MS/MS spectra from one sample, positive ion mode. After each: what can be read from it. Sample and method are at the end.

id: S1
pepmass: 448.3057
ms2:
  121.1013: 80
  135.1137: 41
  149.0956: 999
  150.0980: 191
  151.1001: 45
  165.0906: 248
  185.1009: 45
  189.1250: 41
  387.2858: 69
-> Low-mass fragments fit 165.0906 C10H13O2+, 149.0956 C10H13O+, 121.1013 C9H13+. RT 10.2 min.

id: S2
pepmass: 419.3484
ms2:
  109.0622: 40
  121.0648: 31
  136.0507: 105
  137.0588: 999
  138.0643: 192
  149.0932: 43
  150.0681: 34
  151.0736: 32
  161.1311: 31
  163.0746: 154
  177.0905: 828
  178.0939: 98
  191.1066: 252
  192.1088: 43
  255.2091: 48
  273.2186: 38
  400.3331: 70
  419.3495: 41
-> Peaks explained: 191.1066 C12H15O2+, 177.0905 C11H13O2+, 163.0746 C10H11O2+, 137.0588 C8H9O2+. [M+H]+ of C27H46O3; a weak lead is Cc1cc(O)cc2c1OC(C)(CCCC(C)CCCC(C)CCCC(C)CO)CC2 or something close to it. RT 10.2 min.
Ranked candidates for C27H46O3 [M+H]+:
  Cc1cc(O)cc2c1OC(C)(CCCC(C)CCCC(C)CCCC(C)CO)CC2 (0.30)
  something else (0.70)

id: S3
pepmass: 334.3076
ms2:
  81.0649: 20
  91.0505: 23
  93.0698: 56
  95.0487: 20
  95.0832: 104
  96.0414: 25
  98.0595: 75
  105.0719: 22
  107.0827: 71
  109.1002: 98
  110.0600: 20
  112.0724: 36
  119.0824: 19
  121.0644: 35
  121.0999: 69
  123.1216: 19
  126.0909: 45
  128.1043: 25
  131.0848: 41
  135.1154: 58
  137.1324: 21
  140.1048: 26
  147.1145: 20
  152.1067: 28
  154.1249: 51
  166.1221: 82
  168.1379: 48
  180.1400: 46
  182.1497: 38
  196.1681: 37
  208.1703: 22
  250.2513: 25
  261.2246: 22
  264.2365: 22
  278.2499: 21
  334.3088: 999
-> Tentative composition C22H40NO+. RT 10.3 min.

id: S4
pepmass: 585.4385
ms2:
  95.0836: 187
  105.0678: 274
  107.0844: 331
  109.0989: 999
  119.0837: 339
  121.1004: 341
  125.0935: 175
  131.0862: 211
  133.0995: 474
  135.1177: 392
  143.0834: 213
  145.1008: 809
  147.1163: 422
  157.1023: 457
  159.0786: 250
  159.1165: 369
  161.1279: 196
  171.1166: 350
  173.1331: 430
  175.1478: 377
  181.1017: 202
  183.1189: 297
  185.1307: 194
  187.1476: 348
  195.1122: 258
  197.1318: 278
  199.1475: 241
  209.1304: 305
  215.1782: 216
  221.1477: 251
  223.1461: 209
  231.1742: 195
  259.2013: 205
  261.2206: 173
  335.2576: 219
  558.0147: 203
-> Low-mass fragments fit 171.1166 C13H15+, 159.1165 C12H15+, 147.1163 C11H15+, 145.1008 C11H13+, 121.1004 C9H13+. RT 10.6 min.

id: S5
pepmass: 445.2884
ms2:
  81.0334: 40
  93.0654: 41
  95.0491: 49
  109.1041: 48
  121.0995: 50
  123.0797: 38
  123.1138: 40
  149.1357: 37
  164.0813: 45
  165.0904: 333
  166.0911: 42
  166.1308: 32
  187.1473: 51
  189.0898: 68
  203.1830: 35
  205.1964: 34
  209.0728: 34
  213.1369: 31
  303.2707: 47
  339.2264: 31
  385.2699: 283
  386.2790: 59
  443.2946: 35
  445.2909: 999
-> Mass differences fit C2H4O2 to 385.2699. Low-mass fragments fit 123.0797 C8H11O+, 95.0491 C6H7O+, 81.0334 C5H5O+. RT 10.6 min.

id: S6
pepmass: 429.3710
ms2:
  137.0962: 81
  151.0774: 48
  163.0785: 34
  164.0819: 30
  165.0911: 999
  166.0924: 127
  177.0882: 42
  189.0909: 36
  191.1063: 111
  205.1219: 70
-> Peaks explained: 191.1063 C12H15O2+, 165.0911 C10H13O2+, 137.0962 C9H13O+. Ion C29H49O2+, likely [M+H]+ of C29H48O2; structure open. RT 11.2 min.
Ranked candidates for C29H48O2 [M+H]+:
  Cc1c(C)c2c(c(C)c1O)CCC(C)(C=CCC(C)CCCC(C)CCCC(C)C)O2 (0.19)
  Cc1c(C)c2c(c(C)c1O)CCC(C)(CCCC(C)CCCC(C)CCC1CC1C)O2 (0.05)
  C=C(C)C(CCC(C)CCCC(C)C)CCC1(C)CCc2c(C)c(O)c(C)c(C)c2O1 (0.04)
  CCCCCCCCCCCCCC=CCC1(C)CCc2c(C)c(O)c(C)c(C)c2O1 (0.03)
  something else (0.69)

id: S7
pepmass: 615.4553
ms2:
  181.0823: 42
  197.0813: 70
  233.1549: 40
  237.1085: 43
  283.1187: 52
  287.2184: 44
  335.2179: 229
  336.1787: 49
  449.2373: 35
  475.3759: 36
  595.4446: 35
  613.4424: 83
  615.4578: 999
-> Tentative composition C36H64NaO6+. A better scan would help confirm this. RT 11.3 min.

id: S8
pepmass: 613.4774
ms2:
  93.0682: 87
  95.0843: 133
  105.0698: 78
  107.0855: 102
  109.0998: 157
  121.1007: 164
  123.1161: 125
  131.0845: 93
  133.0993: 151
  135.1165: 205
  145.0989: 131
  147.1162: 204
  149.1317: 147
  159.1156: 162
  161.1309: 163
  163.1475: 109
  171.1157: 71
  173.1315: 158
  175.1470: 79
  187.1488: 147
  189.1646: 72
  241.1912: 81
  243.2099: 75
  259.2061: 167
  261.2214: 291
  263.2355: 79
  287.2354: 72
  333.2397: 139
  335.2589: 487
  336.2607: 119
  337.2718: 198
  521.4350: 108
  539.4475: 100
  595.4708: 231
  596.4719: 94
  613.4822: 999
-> Mass differences fit H2O to 595.4708. The ion is C39H65O5+. RT 11.6 min.

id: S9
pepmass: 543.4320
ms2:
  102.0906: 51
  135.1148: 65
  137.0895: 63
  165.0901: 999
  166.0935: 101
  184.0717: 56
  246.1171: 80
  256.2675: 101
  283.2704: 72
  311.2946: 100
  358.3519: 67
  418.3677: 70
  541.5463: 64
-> Ranked ion formulas (unconfirmed): C30H59N2O6+ (48% of fragment height). RT 11.8 min.

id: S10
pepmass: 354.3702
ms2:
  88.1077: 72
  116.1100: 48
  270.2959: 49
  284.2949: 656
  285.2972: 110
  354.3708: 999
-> Ion C23H48NO+, likely [M+H]+ of C23H47NO; structure open. Class: Fatty Acyls. RT 12.7 min.
Ranked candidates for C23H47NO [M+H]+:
  amylamine-C18:0, CCCCCCCCCCCCCCCCCC(=O)NCCCCC (0.11)
  N-pentan-3-yloctadecanamide, CCCCCCCCCCCCCCCCCC(=O)NC(CC)CC (0.05)
  N-(3-methylbutyl)octadecanamide, CCCCCCCCCCCCCCCCCC(=O)NCCC(C)C (0.04)
  something else (0.80)

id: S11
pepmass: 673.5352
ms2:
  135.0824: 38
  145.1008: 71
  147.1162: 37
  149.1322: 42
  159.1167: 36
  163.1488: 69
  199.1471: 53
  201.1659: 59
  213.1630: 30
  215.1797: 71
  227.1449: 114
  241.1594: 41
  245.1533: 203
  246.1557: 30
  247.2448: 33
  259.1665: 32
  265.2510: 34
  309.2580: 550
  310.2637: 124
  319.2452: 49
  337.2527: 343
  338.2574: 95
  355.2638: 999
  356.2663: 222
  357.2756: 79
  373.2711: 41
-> Tentative composition C42H73O6+. Another ion of the same compound would help confirm this. RT 12.7 min.

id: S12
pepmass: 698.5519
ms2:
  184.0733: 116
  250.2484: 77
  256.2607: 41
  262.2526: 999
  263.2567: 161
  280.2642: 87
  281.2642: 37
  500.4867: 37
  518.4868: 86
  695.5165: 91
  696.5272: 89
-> A weak lead: HexCer 34:2;O2, C40H75NO8, [M+H]+. A better scan would help confirm this. RT 12.8 min.

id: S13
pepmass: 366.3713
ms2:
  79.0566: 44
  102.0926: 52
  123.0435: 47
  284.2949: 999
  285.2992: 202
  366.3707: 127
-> Ion C24H48NO+, likely [M+H]+ of C24H47NO; structure open. A better scan would help confirm this. RT 12.9 min.
Ranked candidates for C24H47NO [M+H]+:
  N-cyclohexyloctadecanamide, CCCCCCCCCCCCCCCCCC(=O)NC1CCCCC1 (0.21)
  something else (0.79)

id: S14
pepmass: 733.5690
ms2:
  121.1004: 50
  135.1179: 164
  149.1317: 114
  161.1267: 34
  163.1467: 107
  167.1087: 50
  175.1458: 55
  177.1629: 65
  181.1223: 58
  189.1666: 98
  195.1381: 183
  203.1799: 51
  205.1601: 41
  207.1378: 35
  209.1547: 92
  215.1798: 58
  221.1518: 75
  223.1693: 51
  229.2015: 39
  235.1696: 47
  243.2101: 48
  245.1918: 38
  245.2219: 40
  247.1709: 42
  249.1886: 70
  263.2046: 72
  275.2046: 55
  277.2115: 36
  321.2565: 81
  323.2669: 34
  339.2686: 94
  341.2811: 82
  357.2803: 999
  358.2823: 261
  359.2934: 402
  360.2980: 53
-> Tentative composition C48H77O5+. Another ion of the same compound would help confirm this. RT 13.3 min.

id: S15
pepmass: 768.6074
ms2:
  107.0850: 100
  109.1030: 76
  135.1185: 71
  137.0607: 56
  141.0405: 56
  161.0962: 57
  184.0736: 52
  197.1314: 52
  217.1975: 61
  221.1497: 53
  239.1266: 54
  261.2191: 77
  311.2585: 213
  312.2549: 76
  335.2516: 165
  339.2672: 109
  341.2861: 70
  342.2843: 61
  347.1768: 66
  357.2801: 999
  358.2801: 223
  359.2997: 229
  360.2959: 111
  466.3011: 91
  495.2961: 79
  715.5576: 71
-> Tentative composition C48H82NO6+. RT 13.3 min.

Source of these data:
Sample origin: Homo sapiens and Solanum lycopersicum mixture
MS platform: maXis
Preparation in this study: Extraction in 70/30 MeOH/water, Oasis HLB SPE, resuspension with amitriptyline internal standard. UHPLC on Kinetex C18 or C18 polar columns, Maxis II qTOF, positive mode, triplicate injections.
Serum percent: 20
Material: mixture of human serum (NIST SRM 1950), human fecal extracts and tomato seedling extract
Extract: 70/30 methanol/water, SPE Oasis HLB
Study: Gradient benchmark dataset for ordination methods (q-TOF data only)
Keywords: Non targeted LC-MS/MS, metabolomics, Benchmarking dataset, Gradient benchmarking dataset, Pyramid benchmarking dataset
